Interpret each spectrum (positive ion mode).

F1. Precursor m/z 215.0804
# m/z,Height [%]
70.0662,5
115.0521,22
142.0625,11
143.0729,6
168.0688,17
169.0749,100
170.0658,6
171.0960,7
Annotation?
Tentative composition C12H11N2O2+. This spectrum alone may not be enough to confirm it. It comes off at 289 s.

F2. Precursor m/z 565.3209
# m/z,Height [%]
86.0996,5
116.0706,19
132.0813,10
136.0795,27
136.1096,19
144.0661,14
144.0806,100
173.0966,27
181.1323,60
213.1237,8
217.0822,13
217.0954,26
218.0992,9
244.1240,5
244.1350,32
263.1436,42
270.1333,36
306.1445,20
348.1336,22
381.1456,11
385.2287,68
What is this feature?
Low-mass fragments fit 144.0806 C10H10N+, 144.0661 C6H10NO3+, 132.0813 C9H10N+, 116.0706 C5H10NO2+. It comes off at 291 s.

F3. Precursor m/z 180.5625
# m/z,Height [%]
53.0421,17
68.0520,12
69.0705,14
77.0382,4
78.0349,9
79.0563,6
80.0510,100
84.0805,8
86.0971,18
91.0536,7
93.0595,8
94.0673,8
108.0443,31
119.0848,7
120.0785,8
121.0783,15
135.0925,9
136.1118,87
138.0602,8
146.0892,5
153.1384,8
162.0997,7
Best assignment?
Not annotated. It comes off at 291 s.

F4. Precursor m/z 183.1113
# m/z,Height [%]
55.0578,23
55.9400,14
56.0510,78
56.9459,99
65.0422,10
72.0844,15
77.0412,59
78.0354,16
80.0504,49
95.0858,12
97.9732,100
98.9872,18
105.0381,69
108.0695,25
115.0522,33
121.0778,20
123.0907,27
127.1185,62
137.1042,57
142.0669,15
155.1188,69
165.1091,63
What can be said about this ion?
Tentative composition C9H15N2O2+. This spectrum alone may not be enough to confirm it. Some main peaks are unassigned, so the spectrum may be mixed. It comes off at 295 s.

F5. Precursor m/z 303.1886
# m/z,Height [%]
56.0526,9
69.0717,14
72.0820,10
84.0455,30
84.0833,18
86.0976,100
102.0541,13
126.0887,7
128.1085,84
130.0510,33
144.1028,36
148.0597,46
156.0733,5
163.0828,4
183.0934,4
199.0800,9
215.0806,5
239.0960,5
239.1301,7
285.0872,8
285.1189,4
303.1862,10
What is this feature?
Low-mass fragments fit 102.0541 C4H8NO2+, 86.0976 C5H12N+, 84.0455 C4H6NO+, 72.0820 C4H10N+. Often a marker: 86.0976 (leucine or isoleucine immonium), 84.0455 (glutamate or glutamine fragment); isomers are possible. It comes off at 292 s.

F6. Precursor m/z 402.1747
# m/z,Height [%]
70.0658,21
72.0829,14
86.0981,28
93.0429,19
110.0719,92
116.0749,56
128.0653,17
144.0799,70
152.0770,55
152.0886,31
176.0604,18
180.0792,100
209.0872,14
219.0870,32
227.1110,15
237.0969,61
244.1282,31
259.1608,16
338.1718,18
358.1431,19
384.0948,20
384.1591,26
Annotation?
Low-mass fragments fit 70.0658 C4H8N+. Often a marker: 70.0658 (proline immonium); isomers are possible. It comes off at 289 s.

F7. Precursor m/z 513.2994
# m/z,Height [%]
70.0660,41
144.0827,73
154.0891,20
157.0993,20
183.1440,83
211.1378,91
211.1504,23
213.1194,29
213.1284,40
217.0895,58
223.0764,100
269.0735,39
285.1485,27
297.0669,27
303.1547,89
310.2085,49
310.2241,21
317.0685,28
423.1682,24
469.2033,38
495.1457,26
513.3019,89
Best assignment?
Precursor loses C8H13NO5 to 310.2241. Low-mass fragments fit 70.0660 C4H8N+. Often a marker: 70.0660 (proline immonium); isomers are possible. It comes off at 294 s.

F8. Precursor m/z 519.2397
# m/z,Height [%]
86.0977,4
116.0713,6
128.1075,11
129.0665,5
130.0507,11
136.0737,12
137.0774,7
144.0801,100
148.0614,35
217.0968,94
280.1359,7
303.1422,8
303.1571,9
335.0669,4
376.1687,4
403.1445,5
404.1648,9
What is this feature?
Low-mass fragments fit 130.0507 C5H8NO3+, 128.1075 C7H14NO+, 116.0713 C5H10NO2+. It comes off at 293 s.

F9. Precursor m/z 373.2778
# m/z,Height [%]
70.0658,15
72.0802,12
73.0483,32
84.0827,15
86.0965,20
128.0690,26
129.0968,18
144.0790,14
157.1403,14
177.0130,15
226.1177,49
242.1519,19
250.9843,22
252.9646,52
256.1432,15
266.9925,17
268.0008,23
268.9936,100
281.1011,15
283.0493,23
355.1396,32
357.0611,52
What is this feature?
Low-mass fragments fit 86.0965 C5H12N+, 72.0802 C4H10N+, 70.0658 C4H8N+. Often a marker: 86.0965 (leucine or isoleucine immonium); isomers are possible. It comes off at 292 s.

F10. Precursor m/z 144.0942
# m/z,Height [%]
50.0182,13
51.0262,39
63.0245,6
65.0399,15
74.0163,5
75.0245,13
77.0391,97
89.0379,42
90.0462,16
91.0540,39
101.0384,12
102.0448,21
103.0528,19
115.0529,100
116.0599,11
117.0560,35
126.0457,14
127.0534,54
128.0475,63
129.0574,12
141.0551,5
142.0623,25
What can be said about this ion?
Low-mass fragments fit 101.0384 C8H5+, 91.0540 C7H7+, 77.0391 C6H5+. Often a marker: 91.0540 (benzyl or tropylium); isomers are possible. It comes off at 291 s.

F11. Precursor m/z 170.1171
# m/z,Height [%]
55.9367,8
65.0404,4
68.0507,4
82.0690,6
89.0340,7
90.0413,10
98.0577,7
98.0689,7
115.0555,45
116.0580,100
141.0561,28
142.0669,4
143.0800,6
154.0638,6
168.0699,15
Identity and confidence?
Tentative composition C9H16NO2+. It comes off at 293 s.

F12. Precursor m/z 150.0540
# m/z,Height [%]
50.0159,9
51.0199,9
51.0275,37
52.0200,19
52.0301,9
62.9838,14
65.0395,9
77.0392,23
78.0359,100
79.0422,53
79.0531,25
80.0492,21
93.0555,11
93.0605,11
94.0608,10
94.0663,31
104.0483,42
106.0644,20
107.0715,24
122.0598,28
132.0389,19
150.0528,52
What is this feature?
Precursor loses CO to 122.0598, CO2 to 106.0644, CH2O2 to 104.0483. Low-mass fragments fit 94.0663 C6H8N+, 93.0555 C3H9O3+, 80.0492 C5H6N+, 77.0392 C6H5+, 65.0395 C5H5+. It comes off at 289 s.

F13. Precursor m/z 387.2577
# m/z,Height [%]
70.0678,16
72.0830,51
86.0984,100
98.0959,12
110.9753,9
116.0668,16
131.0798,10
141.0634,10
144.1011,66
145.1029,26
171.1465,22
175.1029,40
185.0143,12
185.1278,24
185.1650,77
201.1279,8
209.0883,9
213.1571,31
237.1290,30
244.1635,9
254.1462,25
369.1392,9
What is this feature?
Likely formula C18H34N4O5 ([M+H]+, ion C18H35N4O5+). It comes off at 295 s.

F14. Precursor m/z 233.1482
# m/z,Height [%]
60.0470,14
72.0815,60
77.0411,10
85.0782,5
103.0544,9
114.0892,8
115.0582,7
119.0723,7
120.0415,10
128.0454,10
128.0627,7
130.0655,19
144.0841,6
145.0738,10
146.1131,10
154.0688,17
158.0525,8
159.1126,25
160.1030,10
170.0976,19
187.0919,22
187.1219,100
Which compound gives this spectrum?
Unassigned. It comes off at 292 s.

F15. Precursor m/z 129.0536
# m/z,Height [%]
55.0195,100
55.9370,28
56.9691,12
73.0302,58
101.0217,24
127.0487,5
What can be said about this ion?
Tentative composition C6H9O3+. Some main peaks are unassigned, so the spectrum may be mixed. It comes off at 296 s.

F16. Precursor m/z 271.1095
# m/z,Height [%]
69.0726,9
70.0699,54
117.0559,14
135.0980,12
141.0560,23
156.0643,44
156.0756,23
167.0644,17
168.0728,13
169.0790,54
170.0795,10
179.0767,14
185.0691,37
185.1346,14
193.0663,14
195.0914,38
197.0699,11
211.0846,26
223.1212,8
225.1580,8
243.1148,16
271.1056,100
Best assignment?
Precursor loses CO to 243.1148. It comes off at 294 s.

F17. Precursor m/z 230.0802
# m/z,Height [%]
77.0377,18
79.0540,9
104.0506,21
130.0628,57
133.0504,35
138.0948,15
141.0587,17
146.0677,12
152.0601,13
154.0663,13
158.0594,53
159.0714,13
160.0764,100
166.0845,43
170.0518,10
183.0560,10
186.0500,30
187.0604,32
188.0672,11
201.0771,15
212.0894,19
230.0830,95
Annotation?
Likely formula C13H11NO3 ([M+H]+, ion C13H12NO3+). It comes off at 288 s.

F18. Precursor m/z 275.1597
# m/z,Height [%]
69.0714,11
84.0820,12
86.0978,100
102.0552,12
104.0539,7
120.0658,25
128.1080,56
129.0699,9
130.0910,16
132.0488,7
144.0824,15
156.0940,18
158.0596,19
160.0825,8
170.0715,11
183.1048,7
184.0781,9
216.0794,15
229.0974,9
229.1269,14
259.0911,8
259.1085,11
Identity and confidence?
Tentative composition C12H23N2O5+. It comes off at 289 s.

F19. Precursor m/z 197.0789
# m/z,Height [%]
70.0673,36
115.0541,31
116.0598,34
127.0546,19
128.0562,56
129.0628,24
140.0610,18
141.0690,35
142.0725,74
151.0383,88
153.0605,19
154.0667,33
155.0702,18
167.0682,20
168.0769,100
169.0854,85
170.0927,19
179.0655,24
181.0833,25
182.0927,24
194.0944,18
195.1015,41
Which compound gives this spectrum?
Tentative composition C10H13O4+. It comes off at 293 s.

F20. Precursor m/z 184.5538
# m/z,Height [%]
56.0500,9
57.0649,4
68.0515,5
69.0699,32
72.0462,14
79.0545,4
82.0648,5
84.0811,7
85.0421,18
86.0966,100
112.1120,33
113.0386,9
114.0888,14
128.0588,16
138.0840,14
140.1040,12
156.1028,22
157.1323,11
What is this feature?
Unassigned. It comes off at 294 s.

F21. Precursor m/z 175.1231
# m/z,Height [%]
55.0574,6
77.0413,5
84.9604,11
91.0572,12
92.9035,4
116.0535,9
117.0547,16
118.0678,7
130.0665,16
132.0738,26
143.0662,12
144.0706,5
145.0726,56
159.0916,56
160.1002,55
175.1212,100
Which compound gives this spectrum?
Precursor loses C2H7N to 130.0665. Low-mass fragments fit 159.0916 C10H11N2+. Often a marker: 159.0916 (tryptophan immonium); isomers are possible. It comes off at 291 s.

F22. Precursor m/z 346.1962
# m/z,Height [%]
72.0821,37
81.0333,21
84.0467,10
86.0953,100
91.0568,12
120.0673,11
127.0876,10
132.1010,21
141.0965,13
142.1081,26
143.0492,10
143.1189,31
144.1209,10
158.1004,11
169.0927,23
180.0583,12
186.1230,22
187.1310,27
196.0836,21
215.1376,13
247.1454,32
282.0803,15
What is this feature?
Tentative composition C15H28N3O6+. This spectrum alone may not be enough to confirm it. It comes off at 296 s.

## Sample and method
Source given for the study: vinegar
Mass spectrometer: Agilent 5977B,  TripleTOF5600
Material: commercial vinegar
Dataset: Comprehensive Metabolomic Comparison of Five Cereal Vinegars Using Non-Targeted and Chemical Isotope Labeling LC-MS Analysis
Tags: GC-MS, LC-MS
